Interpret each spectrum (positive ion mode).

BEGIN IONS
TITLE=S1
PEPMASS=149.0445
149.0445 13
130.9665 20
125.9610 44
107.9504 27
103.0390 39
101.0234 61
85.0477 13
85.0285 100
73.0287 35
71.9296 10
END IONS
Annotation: C5H9O5+; most likely C5H8O5 as [M+H]+. No structure assigned. Observed at 1.8 min.
Structure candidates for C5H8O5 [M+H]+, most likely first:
  Ribono-1,4-lactone, O=C1OC(CO)C(O)C1O: 15%
  apionolactone, O=C1OCC(O)(CO)C1O: 9%
  Hydroxymethylsuccinic acid, O=C(O)CC(CO)C(=O)O: 4%
  2-hydroxy-2-(3-hydroxyoxetan-3-yl)acetic acid, O=C(O)C(O)C1(O)COC1: 4%
  none of these: 68%
Annotated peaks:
  73.0287: C3H5O2+ (loss of C2H4O3)
  85.0285: C4H5O2+ (loss of CH2O2 + H2O)
  101.0234: C4H5O3+ (loss of CH4O2)
  103.0390: C4H7O3+ (loss of CH2O2)
  149.0445: C5H9O5+ precursor

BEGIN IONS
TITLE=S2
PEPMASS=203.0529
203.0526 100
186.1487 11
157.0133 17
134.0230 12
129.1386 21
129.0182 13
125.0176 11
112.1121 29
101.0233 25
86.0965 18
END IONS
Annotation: Low-mass fragments fit 157.0133 C6H5O5+. No formula scored well. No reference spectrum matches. Observed at 1.8 min.

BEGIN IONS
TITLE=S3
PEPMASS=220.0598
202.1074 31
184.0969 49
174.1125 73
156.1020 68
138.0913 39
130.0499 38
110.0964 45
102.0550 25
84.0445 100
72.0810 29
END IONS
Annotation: Low-mass fragments fit 130.0499 C5H8NO3+, 102.0550 C4H8NO2+, 84.0445 C4H6NO+. Commonly read as 84.0445 (glutamate or glutamine fragment), though other structures fit. No formula scored well. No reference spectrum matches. Observed at 1.8 min.

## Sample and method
Source: Solanum lycopersicum
MS platform: Q Exactive
Preparation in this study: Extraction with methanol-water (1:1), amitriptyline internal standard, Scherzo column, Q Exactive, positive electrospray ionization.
Material: Leaves
Method: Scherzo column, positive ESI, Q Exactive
Extract: methanol-water (1:1)
Dataset: Tomato Endophyte Positive Mode
Accession: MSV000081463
